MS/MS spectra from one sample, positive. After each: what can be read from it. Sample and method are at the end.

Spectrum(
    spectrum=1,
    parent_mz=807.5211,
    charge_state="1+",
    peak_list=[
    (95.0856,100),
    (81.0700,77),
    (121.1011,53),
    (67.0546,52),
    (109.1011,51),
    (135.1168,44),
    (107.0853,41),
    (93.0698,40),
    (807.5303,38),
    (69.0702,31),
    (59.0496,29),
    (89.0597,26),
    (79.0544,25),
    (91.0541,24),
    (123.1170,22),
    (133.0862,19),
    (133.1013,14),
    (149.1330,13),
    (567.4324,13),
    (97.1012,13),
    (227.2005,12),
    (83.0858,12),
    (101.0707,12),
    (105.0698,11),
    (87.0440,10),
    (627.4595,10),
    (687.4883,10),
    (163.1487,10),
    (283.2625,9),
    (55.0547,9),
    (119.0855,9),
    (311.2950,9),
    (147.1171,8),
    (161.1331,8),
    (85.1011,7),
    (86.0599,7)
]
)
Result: Best ion formula, uncertain: C43H76NaO12+. Retention time: 9.0 min.

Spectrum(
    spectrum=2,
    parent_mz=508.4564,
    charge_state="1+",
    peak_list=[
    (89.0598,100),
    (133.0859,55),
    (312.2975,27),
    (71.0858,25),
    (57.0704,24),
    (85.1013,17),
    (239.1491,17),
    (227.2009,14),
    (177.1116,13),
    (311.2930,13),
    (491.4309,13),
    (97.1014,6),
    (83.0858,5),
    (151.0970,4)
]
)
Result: [M+NH4]+ of C28H58O6; a weak lead is 2-[2-[2-[2-(2-octadecoxyethoxy)ethoxy]ethoxy]ethoxy]ethanol, CCCCCCCCCCCCCCCCCCOCCOCCOCCOCCOCCO or something close to it. Retention time: 9.1 min.
Possible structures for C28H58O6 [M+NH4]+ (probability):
0.35 2-[2-[2-[2-(2-octadecoxyethoxy)ethoxy]ethoxy]ethoxy]ethanol, CCCCCCCCCCCCCCCCCCOCCOCCOCCOCCOCCO
0.65 none of these

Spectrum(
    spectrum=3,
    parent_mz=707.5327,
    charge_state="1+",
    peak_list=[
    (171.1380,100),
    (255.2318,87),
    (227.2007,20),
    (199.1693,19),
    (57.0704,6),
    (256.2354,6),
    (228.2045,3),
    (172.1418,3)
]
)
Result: Best ion formula, uncertain: C38H75O11+. Retention time: 9.1 min.
Possible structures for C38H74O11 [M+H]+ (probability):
0.14 CCCCCCCCCCCCCC(=O)OCCOCCOCCOCCOCCOCCOCCOCCOC(=O)CCCCCCC (in silico)
0.86 none of these

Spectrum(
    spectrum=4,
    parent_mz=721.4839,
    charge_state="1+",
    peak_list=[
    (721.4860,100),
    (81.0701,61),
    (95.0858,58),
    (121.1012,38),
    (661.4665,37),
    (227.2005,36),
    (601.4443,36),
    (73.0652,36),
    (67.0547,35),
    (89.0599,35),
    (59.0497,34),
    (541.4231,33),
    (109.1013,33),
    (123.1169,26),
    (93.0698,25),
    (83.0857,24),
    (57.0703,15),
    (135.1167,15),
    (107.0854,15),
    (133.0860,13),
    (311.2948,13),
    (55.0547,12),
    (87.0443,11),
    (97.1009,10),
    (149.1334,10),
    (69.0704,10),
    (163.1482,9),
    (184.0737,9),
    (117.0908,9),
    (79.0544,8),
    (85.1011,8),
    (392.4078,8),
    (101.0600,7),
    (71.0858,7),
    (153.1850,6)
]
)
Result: C39H70NaO10+; most likely C39H70O10 as [M+Na]+. No structure assigned. This scan alone may not settle the call. Retention time: 9.1 min.

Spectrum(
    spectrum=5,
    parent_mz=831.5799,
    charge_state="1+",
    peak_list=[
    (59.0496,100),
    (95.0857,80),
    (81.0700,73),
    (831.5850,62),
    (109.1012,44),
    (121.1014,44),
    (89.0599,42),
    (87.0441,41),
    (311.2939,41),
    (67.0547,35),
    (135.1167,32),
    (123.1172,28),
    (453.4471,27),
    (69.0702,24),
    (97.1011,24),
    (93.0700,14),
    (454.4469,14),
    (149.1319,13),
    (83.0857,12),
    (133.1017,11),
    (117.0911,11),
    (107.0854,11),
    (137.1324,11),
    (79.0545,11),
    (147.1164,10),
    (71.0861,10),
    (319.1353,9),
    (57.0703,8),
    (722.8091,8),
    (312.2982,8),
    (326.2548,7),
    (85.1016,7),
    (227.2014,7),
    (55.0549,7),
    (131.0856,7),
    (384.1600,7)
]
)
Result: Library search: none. No formula scored well. By mass alone: 121.1014 C9H13+, 109.1012 C8H13+, 95.0857 C7H11+, 89.0599 C4H9O2+, 87.0441 C4H7O2+, 81.0700 C6H9+, 67.0547 C5H7+, 59.0496 C3H7O+. Retention time: 9.2 min.

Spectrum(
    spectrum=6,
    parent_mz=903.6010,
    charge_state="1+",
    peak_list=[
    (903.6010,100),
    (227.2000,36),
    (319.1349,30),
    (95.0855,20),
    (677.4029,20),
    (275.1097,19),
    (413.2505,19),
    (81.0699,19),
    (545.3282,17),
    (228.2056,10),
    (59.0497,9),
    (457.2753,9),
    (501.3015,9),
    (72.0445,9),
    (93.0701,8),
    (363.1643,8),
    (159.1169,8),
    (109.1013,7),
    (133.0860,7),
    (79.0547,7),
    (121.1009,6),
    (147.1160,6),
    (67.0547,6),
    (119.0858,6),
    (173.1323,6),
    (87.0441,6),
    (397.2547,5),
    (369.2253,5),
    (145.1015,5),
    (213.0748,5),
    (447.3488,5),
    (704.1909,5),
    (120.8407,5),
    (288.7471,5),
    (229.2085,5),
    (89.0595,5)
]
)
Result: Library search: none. No formula scored well. By mass alone: 159.1169 C12H15+, 109.1013 C8H13+, 95.0855 C7H11+, 93.0701 C7H9+, 81.0699 C6H9+, 79.0547 C6H7+, 72.0445 C3H6NO+, 59.0497 C3H7O+. Retention time: 9.2 min.

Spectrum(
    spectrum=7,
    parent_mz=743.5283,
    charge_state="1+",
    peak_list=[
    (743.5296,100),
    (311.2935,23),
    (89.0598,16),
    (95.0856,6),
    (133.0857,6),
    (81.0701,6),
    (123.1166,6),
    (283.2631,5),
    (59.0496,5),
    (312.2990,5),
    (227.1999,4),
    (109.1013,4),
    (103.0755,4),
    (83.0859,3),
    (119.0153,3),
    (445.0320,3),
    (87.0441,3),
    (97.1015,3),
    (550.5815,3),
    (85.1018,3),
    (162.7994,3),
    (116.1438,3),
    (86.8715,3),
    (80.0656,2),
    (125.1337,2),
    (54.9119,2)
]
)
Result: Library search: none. No formula scored well. By mass alone: 123.1166 C9H15+, 109.1013 C8H13+, 103.0755 C5H11O2+, 95.0856 C7H11+, 89.0598 C4H9O2+, 83.0859 C6H11+, 81.0701 C6H9+, 59.0496 C3H7O+. Retention time: 9.2 min.

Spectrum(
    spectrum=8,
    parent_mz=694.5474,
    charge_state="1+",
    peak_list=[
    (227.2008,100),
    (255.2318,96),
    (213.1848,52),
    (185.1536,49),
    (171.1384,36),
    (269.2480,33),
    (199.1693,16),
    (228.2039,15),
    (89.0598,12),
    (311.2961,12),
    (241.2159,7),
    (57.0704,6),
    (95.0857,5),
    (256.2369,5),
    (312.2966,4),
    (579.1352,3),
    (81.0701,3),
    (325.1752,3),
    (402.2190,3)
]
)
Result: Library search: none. Ranked ion formulas (unconfirmed): C37H76NO10+ 0.25. By mass alone: 171.1384 C10H19O2+, 95.0857 C7H11+, 89.0598 C4H9O2+, 57.0704 C4H9+. Retention time: 9.3 min.

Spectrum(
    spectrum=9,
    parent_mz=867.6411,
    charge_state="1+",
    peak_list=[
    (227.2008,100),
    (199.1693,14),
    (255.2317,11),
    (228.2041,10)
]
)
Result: [M+H]+ of C46H90O14; a weak lead is CCCCCCCCCCCC(=O)OCCOCCOCCOCCOCCOCCOCCOCCOCCOCCOCCOC(=O)CCCCCCCCCCC or something close to it. This ion alone may not settle the call. Retention time: 9.3 min.

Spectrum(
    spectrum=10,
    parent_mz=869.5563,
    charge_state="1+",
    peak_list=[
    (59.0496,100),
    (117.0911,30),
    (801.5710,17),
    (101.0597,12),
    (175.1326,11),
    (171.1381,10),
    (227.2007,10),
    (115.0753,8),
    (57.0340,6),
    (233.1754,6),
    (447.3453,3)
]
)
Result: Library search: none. No formula scored well. By mass alone: 171.1381 C10H19O2+, 117.0911 C6H13O2+, 115.0753 C6H11O2+, 101.0597 C5H9O2+, 59.0496 C3H7O+, 57.0340 C3H5O+. Retention time: 9.4 min.

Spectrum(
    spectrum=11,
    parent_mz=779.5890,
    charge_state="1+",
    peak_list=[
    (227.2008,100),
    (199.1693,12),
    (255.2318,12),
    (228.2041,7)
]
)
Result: Best ion formula, uncertain: C42H83O12+. This ion alone may not settle the call. Retention time: 9.4 min.

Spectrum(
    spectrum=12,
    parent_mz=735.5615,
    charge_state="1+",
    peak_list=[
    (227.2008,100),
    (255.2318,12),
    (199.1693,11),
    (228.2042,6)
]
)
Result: Best ion formula, uncertain: C40H79O11+. This ion alone may not settle the call. Retention time: 9.4 min.

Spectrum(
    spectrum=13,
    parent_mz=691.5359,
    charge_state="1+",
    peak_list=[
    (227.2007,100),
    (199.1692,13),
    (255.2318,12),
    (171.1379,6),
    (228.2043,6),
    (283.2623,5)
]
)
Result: Best ion formula, uncertain: C38H75O10+. This ion alone may not settle the call. Retention time: 9.4 min.

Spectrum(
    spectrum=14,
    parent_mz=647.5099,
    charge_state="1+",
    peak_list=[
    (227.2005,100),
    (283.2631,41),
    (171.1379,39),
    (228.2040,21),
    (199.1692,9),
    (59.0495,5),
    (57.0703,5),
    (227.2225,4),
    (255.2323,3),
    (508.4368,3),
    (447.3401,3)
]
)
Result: Best ion formula, uncertain: C36H71O9+. This ion alone may not settle the call. Retention time: 9.5 min.

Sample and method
Source: Homo sapiens
Instrument: Q Exactive
Study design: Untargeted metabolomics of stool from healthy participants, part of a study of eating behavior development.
Clinical group: healthy
Material: stool
Extract: ethanol-water (9:1)
Method: C18 RP-UHPLC, Q Exactive, positive mode
Data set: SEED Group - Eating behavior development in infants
Tags: Metabolomics
Accession: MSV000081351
